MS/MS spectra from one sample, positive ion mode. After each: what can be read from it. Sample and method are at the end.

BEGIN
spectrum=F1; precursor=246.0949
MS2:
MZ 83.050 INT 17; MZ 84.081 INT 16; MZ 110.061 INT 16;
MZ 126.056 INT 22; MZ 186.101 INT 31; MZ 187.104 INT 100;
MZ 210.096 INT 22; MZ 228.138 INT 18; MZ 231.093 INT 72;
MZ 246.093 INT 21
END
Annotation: Composition C8H17NNaO6+; not identified further. Another ion of the same compound would help confirm this. Retention 0.6 min.

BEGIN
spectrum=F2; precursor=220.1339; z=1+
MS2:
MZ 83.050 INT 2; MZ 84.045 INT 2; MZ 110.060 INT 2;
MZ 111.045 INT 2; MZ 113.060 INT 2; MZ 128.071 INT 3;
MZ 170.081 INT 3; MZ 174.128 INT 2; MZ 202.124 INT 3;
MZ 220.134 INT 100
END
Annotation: Precursor loses H2O to 202.124, CH2O2 to 174.128. Likely formula C13H17NO2 ([M+H]+, ion C13H18NO2+). (p = 0.76). Retention 0.6 min.

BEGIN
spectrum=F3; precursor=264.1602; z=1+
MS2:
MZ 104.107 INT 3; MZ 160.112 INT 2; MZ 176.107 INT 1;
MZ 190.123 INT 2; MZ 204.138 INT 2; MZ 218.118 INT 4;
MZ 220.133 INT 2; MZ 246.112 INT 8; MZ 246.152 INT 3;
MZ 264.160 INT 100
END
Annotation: Precursor loses H2O to 246.152. Fragment formulas: 218.118 C13H16NO2+, 104.107 C5H14NO+. Composition C15H22NO3+; not identified further. (p = 0.95). Retention 0.6 min.

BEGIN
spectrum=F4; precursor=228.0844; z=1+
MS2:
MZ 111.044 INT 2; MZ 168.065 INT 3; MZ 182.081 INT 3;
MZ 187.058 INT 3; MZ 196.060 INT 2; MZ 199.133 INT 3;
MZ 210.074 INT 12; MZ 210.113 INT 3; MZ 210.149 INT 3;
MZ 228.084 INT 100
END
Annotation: Precursor loses H2O to 210.074, CH4O to 196.060. Likely formula C8H15NO5 ([M+Na]+, ion C8H15NNaO5+). (p = 0.89). Retention 0.7 min.

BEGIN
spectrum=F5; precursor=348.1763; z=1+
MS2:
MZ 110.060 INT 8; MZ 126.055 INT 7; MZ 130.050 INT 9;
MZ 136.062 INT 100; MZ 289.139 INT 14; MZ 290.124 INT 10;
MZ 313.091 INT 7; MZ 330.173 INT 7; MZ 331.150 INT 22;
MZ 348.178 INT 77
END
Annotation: Precursor loses NH3 to 331.150. Ion formula probably C14H26N3O7+. A better scan would help confirm this. Retention 0.9 min.

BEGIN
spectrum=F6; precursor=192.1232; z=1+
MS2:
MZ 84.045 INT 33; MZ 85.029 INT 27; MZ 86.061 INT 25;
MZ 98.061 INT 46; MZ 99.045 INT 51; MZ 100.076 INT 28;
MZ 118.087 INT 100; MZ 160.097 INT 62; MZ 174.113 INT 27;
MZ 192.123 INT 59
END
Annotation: Precursor loses H2O to 174.113, CH4O to 160.097. Likely formula C8H17NO4 ([M+H]+, ion C8H18NO4+). (p = 0.89). Retention 0.9 min.

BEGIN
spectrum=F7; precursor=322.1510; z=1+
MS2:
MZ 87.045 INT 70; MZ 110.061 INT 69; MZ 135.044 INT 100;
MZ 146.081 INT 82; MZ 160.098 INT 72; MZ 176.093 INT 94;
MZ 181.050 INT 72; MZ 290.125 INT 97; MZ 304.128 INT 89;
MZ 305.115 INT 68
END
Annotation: Precursor loses CH4O to 290.125, C6H10O4 to 176.093, C6H10O5 to 160.098. Likely formula C13H23NO8 ([M+H]+, ion C13H24NO8+). (p = 0.83). Retention 1.0 min.

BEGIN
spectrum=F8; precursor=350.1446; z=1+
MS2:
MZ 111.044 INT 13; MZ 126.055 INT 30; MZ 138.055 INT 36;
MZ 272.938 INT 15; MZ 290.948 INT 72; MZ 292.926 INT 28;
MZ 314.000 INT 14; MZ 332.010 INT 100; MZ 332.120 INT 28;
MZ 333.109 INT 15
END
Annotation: Fragments: 138.055 C7H8NO2+, 126.055 C6H8NO2+, 111.044 C6H7O2+. Ion formula probably C14H24NO9+. Retention 1.0 min.

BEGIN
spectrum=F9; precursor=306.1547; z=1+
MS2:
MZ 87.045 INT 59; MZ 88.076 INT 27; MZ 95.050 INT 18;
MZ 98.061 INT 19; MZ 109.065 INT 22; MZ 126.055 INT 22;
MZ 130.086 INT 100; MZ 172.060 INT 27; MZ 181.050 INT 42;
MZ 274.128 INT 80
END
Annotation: Ion formula probably C13H24NO7+. A better scan would help confirm this. (p = 0.83). Retention 1.1 min.
Possible structures for C13H23NO7 [M+H]+ (probability): CC(=O)NC1C(OCCCCC=O)OC(CO)C(O)C1O: 13% | COCC1OC(OC)C(NC(C)=O)C(OC(C)=O)C1OC: 6% | CC(=O)NC1C(OCCCC2CO2)OC(CO)C(O)C1O: 5% | CCCCC(=O)OC1C(O)C(CO)OC(O)C1NC(C)=O: 4% | other: 72%

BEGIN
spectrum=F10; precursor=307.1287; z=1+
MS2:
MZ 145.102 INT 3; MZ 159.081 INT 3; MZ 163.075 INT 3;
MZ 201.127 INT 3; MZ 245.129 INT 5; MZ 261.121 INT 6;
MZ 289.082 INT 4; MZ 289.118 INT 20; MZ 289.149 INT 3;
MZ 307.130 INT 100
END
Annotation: Precursor loses H2O to 289.118. Ion formula probably C15H19N2O5+. Retention 1.3 min.

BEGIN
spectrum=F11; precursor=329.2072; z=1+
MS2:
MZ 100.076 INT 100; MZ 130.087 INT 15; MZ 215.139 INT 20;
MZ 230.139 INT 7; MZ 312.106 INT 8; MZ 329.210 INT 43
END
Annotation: Likely formula C16H28N2O5 ([M+H]+, ion C16H29N2O5+). (p = 0.75). Retention 1.5 min.

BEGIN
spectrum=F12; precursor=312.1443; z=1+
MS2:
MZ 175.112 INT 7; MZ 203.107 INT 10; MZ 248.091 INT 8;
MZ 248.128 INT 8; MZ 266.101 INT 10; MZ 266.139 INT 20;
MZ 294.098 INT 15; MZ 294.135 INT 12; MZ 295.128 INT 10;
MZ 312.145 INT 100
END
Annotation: Precursor loses H2O to 294.135, CH2O2 to 266.139, CH2O2 + H2O to 248.128. Likely formula C15H21NO6 ([M+H]+, ion C15H22NO6+). (p = 0.94). Retention 1.5 min.
Possible structures for C15H21NO6 [M+H]+ (probability): Domoic acid, CC(=CC=CC(C)C(=O)O)C1CNC(C(=O)O)C1CC(=O)O: 11% | other: 89%

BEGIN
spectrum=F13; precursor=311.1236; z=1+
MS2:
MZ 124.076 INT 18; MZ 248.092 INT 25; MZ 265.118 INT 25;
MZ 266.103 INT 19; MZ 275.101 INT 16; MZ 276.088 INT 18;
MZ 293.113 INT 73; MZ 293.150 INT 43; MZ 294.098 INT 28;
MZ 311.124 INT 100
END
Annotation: Precursor loses NH3 to 294.098, H2O to 293.113, CH3NO to 266.103, CH2O2 to 265.118. [M+H]+ of C14H18N2O6; a weak lead is NC(=O)CCC(NC(Cc1ccc(O)cc1)C(=O)O)C(=O)O or something close to it. (p = 0.55). Retention 2.4 min.
Possible structures for C14H18N2O6 [M+H]+ (probability): NC(=O)CCC(NC(Cc1ccc(O)cc1)C(=O)O)C(=O)O: 17% | other: 83%

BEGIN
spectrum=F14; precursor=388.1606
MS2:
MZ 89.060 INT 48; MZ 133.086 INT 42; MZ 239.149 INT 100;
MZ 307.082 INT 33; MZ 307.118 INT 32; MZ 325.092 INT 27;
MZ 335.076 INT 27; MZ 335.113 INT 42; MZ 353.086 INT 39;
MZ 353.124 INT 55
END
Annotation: Precursor loses H2O + NH3 to 353.124. Composition C17H26NO9+; not identified further. (p = 1.00). Retention 2.7 min.

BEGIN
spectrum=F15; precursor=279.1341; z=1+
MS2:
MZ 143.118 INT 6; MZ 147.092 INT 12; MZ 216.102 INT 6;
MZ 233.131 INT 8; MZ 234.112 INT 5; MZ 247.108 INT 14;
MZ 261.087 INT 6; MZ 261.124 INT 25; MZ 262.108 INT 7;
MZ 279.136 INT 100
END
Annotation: Precursor loses NH3 to 262.108, H2O to 261.124, CH4O to 247.108, C5H8O4 to 147.092. Likely formula C14H18N2O4 ([M+H]+, ion C14H19N2O4+). (p = 0.77). Retention 2.8 min.

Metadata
Source given for the study: environmental samples
Instrument: Q Exactive
Preparation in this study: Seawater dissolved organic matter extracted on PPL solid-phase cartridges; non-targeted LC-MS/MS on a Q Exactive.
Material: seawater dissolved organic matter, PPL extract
Extract: PPL solid-phase extraction
Setting: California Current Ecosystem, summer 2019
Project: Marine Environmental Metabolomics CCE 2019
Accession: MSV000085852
